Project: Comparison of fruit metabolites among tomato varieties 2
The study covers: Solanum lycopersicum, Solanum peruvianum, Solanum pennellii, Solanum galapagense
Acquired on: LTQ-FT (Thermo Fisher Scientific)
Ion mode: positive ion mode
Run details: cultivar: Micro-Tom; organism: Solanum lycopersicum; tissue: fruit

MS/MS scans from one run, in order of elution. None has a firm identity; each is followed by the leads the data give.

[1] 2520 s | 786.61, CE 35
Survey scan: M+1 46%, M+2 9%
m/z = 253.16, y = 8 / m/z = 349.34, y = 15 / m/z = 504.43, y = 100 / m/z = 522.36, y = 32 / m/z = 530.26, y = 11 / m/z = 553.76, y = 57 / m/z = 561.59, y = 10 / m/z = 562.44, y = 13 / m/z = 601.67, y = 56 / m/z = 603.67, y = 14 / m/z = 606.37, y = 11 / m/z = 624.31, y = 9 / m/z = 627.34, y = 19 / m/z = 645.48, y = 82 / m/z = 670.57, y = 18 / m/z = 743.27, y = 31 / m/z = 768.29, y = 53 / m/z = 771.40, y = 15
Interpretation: Ion formula probably C44H85NO8P+.

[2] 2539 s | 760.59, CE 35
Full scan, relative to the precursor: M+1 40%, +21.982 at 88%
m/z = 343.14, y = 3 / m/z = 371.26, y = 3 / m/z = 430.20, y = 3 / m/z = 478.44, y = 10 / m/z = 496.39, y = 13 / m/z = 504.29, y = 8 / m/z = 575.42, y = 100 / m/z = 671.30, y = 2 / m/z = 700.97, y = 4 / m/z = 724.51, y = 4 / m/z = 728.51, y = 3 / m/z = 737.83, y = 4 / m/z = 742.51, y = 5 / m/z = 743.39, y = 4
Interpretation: Ion formula probably C42H83NO8P+.

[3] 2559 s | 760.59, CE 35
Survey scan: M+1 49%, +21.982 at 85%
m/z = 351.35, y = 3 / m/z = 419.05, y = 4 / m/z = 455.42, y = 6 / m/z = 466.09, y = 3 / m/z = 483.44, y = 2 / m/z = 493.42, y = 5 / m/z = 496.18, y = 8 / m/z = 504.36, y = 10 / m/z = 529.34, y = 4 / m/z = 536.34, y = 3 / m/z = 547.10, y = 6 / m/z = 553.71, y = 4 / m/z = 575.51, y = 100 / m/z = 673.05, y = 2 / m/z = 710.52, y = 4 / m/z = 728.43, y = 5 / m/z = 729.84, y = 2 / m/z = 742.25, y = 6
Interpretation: A weak lead: PA 39:2, C42H79O8P, [M+NH4]+.

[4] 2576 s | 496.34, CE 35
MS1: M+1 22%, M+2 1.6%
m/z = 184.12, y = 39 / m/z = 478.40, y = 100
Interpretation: Ion formula probably C24H51NO7P+. This scan alone may not settle the call.

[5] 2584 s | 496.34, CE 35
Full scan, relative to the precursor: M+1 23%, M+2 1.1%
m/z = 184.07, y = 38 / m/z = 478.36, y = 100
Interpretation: Ion formula probably C24H51NO7P+.

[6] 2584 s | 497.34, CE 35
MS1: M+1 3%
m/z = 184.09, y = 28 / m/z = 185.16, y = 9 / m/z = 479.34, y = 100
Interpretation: Ion formula probably C24H51NO7P+. What was isolated is the M+1 isotope of that ion.

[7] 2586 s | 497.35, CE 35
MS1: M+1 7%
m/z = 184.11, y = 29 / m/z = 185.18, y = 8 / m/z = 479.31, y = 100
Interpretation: Ion formula probably C24H51NO7P+. What was isolated is the M+1 isotope of that ion.

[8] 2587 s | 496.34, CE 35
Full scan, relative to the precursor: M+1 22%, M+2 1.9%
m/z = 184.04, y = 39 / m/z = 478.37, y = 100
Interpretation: The ion is C24H51NO7P+. This scan alone may not settle the call.

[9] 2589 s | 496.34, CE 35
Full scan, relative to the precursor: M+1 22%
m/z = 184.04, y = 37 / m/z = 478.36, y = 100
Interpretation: Ion formula probably C24H51NO7P+. This scan alone may not settle the call.

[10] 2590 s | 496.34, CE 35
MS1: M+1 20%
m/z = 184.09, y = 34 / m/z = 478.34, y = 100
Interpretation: The ion is C24H51NO7P+. This scan alone may not settle the call.

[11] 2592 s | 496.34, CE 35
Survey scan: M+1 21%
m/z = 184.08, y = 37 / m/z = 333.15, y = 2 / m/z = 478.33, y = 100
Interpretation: Ion formula probably C24H51NO7P+.

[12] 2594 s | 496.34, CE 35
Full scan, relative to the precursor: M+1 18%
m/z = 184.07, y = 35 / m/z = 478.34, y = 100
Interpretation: The ion is C24H51NO7P+.

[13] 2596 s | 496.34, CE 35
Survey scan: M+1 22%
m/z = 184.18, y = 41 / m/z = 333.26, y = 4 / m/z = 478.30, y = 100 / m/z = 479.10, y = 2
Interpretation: The ion is C24H51NO7P+. This scan alone may not settle the call.

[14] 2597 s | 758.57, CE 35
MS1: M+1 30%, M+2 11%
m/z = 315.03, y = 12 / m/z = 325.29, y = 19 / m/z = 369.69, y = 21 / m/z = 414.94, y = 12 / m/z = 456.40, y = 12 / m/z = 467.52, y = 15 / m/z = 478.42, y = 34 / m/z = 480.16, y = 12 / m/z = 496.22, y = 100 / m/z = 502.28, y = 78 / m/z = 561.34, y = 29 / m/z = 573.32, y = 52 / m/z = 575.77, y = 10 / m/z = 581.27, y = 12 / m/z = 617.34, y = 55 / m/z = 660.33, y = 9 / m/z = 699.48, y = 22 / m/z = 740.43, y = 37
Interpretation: Ion formula probably C42H81NO8P+.

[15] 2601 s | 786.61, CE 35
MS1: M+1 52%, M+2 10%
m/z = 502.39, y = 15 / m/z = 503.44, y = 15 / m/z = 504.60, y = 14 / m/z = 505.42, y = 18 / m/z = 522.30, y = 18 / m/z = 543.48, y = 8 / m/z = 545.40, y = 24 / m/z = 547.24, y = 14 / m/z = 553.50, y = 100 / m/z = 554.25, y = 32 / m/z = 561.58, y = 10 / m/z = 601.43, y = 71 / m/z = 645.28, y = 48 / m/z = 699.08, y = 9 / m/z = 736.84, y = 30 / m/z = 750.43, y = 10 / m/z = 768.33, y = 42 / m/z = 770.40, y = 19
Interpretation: Ion formula probably C44H85NO8P+.

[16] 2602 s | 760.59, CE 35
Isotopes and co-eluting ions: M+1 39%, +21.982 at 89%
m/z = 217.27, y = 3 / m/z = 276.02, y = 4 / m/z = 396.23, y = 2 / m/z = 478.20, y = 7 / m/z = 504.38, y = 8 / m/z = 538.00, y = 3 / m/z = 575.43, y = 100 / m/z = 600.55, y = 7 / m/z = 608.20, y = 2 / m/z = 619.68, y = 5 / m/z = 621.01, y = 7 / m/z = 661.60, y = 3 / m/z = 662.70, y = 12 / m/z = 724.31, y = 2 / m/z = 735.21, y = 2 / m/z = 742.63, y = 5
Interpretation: A weak lead: PC 34:1, C42H83NO8P, [M]+.

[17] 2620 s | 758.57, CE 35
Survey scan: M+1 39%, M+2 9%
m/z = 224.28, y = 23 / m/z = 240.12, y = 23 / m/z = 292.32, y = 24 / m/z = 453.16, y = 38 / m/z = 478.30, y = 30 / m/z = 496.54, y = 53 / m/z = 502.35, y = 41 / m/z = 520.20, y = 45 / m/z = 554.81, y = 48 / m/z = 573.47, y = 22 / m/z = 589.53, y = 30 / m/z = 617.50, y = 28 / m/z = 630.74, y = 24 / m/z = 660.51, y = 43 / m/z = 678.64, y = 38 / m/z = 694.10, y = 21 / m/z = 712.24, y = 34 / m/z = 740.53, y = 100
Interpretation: Ion formula probably C42H81NO8P+.

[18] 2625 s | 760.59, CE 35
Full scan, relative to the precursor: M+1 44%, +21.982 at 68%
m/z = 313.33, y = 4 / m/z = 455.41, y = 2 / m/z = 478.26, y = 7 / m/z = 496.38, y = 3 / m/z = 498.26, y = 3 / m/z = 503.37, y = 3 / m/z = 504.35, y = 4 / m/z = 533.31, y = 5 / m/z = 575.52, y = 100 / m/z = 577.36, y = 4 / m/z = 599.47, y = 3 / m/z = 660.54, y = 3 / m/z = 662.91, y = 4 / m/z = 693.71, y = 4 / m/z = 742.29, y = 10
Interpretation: Ion formula probably C42H83NO8P+. This scan alone may not settle the call.

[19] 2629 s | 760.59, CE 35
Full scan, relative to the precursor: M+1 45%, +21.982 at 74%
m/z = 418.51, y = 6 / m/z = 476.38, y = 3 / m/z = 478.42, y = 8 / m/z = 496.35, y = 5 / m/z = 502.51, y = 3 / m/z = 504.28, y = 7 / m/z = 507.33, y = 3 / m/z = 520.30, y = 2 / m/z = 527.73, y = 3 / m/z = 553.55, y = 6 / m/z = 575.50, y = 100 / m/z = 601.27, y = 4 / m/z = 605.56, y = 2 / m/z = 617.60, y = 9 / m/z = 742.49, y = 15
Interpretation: Ion formula probably C42H83NO8P+. This scan alone may not settle the call.

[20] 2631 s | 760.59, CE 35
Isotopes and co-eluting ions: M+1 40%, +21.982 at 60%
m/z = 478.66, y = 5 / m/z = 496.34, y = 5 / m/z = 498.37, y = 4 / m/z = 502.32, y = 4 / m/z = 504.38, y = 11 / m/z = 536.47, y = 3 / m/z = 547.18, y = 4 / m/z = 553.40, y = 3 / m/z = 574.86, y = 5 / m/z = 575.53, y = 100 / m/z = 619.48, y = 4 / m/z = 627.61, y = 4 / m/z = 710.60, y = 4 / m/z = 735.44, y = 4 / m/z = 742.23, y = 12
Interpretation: A weak lead: PC 34:1, C42H82NO8P, [M+H]+. This scan alone may not settle the call.

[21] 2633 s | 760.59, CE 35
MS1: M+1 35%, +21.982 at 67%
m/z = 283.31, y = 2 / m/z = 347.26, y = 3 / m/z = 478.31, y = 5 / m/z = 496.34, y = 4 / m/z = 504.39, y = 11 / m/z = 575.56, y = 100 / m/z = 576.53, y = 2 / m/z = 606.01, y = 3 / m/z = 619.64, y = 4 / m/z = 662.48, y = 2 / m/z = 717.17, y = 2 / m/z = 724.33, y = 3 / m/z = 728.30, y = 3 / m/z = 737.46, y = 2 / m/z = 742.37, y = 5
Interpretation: Ion formula probably C42H83NO8P+.

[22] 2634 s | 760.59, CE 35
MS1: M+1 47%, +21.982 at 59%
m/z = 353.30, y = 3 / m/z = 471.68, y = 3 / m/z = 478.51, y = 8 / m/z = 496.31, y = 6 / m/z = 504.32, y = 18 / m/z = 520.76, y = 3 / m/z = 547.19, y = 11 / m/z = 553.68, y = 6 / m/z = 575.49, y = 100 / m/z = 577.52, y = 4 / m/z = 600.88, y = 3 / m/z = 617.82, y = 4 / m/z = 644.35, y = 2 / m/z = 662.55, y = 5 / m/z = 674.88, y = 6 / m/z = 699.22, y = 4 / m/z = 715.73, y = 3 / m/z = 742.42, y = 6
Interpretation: Ion formula probably C42H83NO8P+. This scan alone may not settle the call.

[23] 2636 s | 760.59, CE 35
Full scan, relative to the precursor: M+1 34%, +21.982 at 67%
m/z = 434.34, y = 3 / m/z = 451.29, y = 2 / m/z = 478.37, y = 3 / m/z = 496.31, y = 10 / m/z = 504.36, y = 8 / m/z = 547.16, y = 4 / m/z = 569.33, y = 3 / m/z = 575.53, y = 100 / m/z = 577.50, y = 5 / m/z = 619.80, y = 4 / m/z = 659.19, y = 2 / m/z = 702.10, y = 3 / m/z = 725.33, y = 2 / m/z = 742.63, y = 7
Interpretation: Ion formula probably C42H83NO8P+.

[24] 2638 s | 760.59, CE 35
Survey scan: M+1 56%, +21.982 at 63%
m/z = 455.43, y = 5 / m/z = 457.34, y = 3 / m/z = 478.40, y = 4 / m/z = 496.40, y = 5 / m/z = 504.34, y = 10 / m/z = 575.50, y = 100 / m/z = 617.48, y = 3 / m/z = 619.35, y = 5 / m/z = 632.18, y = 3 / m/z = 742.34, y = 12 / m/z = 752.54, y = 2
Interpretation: Ion formula probably C42H83NO8P+. This scan alone may not settle the call.

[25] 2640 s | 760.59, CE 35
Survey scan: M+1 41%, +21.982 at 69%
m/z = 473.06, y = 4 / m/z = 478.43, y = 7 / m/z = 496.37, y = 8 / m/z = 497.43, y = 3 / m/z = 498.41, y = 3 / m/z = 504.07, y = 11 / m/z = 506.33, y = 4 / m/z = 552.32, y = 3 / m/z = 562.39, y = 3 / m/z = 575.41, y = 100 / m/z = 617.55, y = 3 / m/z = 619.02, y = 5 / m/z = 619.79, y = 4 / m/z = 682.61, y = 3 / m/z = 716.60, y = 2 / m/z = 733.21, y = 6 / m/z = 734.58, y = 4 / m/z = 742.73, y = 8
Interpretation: Ion formula probably C42H83NO8P+. This scan alone may not settle the call.
